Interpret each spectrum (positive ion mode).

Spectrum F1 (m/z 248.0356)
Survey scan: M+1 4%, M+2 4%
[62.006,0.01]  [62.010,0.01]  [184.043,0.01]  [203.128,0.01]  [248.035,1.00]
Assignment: Composition C7H15KNO4S+; not identified further. This ion alone may not settle the call. Eluted at 6.7 min. Collision energy 30.

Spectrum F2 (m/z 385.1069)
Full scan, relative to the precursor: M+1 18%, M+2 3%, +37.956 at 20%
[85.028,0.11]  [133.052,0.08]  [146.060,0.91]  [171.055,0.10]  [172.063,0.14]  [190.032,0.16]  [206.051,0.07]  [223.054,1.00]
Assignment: [M+H]+ of C16H20N2O7S; a weak lead is OCC1OC(SC(Cc2c[nH]c3cccc(O)c23)=NO)C(O)C(O)C1O or something close to it. Likely class: Organooxygen compounds. (p = 0.52). Eluted at 6.7 min. Collision energy 30.
Annotated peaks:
- 85.028 C4H5O2+
- 146.060 C9H8NO+
- 171.055 C10H7N2O+
- 172.063 C10H8N2O+•
- 190.032 C10H8NOS+
- 223.054 C10H11N2O2S+
Ranked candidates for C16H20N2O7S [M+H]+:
- OCC1OC(SC(Cc2c[nH]c3cccc(O)c23)=NO)C(O)C(O)C1O: 0.41
- OCC1OC(SC(Cc2c[nH]c3ccc(O)cc23)=NO)C(O)C(O)C1O (in silico): 0.06
- none of these: 0.53

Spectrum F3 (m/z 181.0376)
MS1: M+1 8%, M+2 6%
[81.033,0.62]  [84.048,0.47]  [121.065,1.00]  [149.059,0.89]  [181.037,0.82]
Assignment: Composition C6H10KN2O2+; not identified further. This ion alone may not settle the call. Eluted at 6.7 min. Collision energy 30.

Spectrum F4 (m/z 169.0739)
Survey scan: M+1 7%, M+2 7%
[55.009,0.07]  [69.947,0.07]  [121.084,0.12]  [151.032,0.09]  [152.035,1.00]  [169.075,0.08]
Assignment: Composition C6H14KN2O+; not identified further. This ion alone may not settle the call. Eluted at 6.7 min. Collision energy 30.

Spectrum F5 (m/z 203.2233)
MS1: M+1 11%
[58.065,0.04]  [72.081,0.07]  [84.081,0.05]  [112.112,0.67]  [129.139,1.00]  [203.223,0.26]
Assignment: Ion C10H27N4+, likely [M+H]+ of C10H26N4; structure open. Likely class: Organonitrogen compounds. (p = 0.99). Eluted at 6.8 min. Collision energy 30.
Annotated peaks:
- 58.065 C3H8N+
- 72.081 C4H10N+
- 84.081 C5H10N+
- 129.139 C7H17N2+ (loss of C3H10N2)
- 203.223 C10H27N4+ precursor
Ranked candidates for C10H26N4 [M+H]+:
- Spermine, NCCCNCCCCNCCCN: 0.30
- none of these: 0.70

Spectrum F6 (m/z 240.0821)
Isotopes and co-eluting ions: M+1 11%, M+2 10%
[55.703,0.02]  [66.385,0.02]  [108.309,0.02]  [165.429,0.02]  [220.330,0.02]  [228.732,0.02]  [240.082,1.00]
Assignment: Composition C10H19KNOS+; not identified further. This ion alone may not settle the call. Eluted at 6.8 min. Collision energy 30.

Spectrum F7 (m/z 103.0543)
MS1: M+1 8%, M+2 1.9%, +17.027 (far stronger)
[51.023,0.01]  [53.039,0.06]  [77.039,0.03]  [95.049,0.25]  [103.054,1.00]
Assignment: Composition C8H7+; not identified further. Possibly formed in the source. Eluted at 6.8 min. Collision energy 30.

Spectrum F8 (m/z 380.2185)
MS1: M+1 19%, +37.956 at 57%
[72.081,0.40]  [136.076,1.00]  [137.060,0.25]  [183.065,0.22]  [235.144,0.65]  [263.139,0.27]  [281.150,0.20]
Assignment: [M+H]+ of C19H29N3O5; a weak lead is Val-tyr-val, CC(C)C(N)C(=O)NC(Cc1ccc(O)cc1)C(=O)NC(C(=O)O)C(C)C or something close to it. (p = 0.60). Eluted at 6.8 min. Collision energy 30.
Annotated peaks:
- 72.081 C4H10N+
- 136.076 C8H10NO+
- 137.060 C8H9O2+
- 183.065 C9H11O4+
- 235.144 C13H19N2O2+
- 263.139 C14H19N2O3+
- 281.150 C14H21N2O4+ (loss of C5H9NO)
Ranked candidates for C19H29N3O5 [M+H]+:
- Val-tyr-val, CC(C)C(N)C(=O)NC(Cc1ccc(O)cc1)C(=O)NC(C(=O)O)C(C)C: 0.60
- Tyr-Val-Val, CC(C)C(NC(=O)C(NC(=O)C(N)Cc1ccc(O)cc1)C(C)C)C(=O)O: 0.03
- none of these: 0.37

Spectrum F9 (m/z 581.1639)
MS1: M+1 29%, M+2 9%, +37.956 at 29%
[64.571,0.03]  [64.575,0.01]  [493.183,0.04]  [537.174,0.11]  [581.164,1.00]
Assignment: Ion C25H34KO13+, likely [M+K]+ of C25H34O13; structure open. This ion alone may not settle the call. (p = 0.92). Eluted at 6.8 min. Collision energy 30.
Annotated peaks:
- 493.183 C23H34KO9+ (loss of C2O4)
- 537.174 C24H34KO11+ (loss of CO2)
- 581.164 C25H34KO13+ precursor

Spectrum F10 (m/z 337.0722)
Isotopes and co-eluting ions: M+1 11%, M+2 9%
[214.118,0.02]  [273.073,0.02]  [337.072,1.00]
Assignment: Composition C11H22KO7S+; not identified further. This ion alone may not settle the call. Eluted at 6.8 min. Collision energy 30.

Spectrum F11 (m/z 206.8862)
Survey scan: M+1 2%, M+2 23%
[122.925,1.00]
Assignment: Reads as inorganic or metal-containing ion. A better scan would help confirm this. (p = 0.78). Eluted at 6.8 min. Collision energy 30.

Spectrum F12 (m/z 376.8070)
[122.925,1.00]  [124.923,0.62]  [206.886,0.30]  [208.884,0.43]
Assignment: Reads as inorganic or metal-containing ion. (p = 0.80). Eluted at 6.8 min. Collision energy 30.

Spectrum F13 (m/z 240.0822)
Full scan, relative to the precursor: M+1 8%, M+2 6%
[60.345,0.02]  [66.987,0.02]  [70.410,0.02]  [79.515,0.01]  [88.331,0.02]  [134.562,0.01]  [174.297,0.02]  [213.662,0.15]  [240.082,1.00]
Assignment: Composition C10H19KNOS+; not identified further. This ion alone may not settle the call. Eluted at 6.8 min. Collision energy 30.

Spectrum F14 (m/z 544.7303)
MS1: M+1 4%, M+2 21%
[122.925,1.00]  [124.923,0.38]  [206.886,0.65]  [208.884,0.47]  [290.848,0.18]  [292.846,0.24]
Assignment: Reads as inorganic or metal-containing ion. (p = 0.80). Eluted at 6.8 min. Collision energy 30.

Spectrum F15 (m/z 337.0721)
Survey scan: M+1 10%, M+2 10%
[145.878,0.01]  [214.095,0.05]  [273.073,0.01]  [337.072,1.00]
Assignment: Composition C11H22KO7S+; not identified further. This ion alone may not settle the call. Eluted at 6.8 min. Collision energy 30.

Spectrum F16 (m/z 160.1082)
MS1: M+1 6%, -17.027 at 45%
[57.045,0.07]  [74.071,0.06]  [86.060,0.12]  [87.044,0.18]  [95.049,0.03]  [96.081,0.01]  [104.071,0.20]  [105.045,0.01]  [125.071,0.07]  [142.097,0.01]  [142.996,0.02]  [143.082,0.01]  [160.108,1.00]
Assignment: Likely 4-[(N'-methylcarbamimidoyl)amino]butanoic acid, CN=C(N)NCCCC(=O)O (C6H13N3O2, [M+H]+). (p = 0.74). Eluted at 6.8 min. Collision energy 30.
Annotated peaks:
- 57.045 C2H5N2+
- 86.060 C4H8NO+ (loss of C2H6N2O)
- 87.044 C4H7O2+ from *CCCC(=O)O
- 104.071 C4H10NO2+ from *NCCCC(=O)O
- 125.071 C6H9N2O+ (loss of H2O + NH3)
- 142.097 C6H12N3O+ (loss of H2O)
- 143.082 C6H11N2O2+ (loss of NH3)
- 160.108 C6H14N3O2+ precursor
Ranked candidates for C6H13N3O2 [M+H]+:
- 4-[(N'-methylcarbamimidoyl)amino]butanoic acid, CN=C(N)NCCCC(=O)O: 0.74
- none of these: 0.26

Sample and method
Sample origin: Arabidopsis thaliana
Mass spectrometer: Thermo Q Exactive HF hybrid Orbitrap
Sample: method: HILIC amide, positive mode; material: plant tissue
Data set: Arabidopsis Nit1 knockout metabolomics
Repository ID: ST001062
